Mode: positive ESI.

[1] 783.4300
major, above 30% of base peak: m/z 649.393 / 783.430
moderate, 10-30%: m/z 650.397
Tentative composition C42H64NaO12+. Observed at 9.0 min.

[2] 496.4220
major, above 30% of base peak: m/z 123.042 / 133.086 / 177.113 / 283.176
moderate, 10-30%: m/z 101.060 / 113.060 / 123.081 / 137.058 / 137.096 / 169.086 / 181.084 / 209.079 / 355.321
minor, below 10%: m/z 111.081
Small ions: 137.096 C9H13O+, 133.086 C6H13O3+, 123.081 C8H11O+, 113.060 C6H9O2+, 111.081 C7H11O+, 101.060 C5H9O2+. Possible markers: 133.086 (polyethylene glycol unit). Formula: undetermined. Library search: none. Observed at 7.8 min.

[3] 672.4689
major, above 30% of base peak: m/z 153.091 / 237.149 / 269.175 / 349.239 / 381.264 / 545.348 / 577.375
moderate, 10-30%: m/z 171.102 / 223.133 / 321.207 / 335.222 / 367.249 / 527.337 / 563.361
Small ions: 171.102 C9H15O3+. Formula: undetermined. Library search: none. Observed at 8.8 min.

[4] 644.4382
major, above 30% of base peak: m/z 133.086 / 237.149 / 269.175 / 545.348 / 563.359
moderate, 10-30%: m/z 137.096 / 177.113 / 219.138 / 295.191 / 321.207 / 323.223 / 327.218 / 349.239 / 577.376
Small ions: 137.096 C9H13O+, 133.086 C6H13O3+. Possible markers: 133.086 (polyethylene glycol unit). Formula candidates: C34H62NO10+ 0.49. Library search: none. Observed at 7.7 min.

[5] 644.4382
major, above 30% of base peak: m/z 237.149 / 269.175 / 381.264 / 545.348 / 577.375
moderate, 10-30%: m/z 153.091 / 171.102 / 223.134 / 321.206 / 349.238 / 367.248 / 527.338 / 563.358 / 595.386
Formula candidates: C34H62NO10+ 0.53. The first would be C34H58O10 as [M+NH4]+. Under C34H62NO10+: assigned ions: 595.386 C33H55O9+, 577.375 C33H53O8+, 563.358 C32H51O8+, 545.348 C32H49O7+, 527.338 C32H47O6+, 381.264 C22H37O5+, 367.248 C21H35O5+, 349.238 C21H33O4+, 321.206 C19H29O4+, 269.175 C15H25O4+, 237.149 C14H21O3+, 223.134 C13H19O3+, 171.102 C9H15O3+, 153.091 C9H13O2+. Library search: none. Observed at 8.4 min.

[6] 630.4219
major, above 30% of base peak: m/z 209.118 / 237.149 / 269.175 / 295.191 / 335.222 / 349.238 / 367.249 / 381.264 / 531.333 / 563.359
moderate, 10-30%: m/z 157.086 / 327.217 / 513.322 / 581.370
Formula candidates: C33H60NO10+ 0.65. The first would be C33H56O10 as [M+NH4]+. Under C33H60NO10+: fragments: 581.370 C32H53O9+, 563.359 C32H51O8+, 531.333 C31H47O7+, 513.322 C31H45O6+, 381.264 C22H37O5+, 367.249 C21H35O5+, 349.238 C21H33O4+, 335.222 C20H31O4+, 327.217 C18H31O5+, 295.191 C17H27O4+, 269.175 C15H25O4+, 237.149 C14H21O3+, 209.118 C12H17O3+, 157.086 C8H13O3+. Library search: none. Observed at 8.6 min.

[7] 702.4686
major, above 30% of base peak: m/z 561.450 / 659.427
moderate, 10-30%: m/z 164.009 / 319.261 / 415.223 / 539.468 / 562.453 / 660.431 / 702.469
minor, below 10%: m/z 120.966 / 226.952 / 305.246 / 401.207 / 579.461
[M+Na]+ of C35H70NO9P; a weak lead is CCCCCCCCCCCCCCC(=O)OC(O)C(COP(=O)(O)OCCN)OC(=O)CCCCCCCCCCCCCC or something close to it. Likely class: Glycerophospholipids. Observed at 10.7 min.
Peak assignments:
164.009 = C2H8NNaO4P+
305.246 = C18H34NaO2+
401.207 = C18H35NaO6P+
415.223 = C19H37NaO6P+
539.468 = C33H63O5+
561.450 = C33H62NaO5+
579.461 = C33H64NaO6+
659.427 = C33H65NaO9P+ loss of C2H5N
702.469 = C35H70NNaO9P+ (precursor)

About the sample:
Source: Streptomyces sp.
Acquired on: Q Exactive
Material: culture extract
Time: 14 days
Extract: methanol
Method: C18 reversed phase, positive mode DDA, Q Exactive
Medium: ISP-2 agar
Title: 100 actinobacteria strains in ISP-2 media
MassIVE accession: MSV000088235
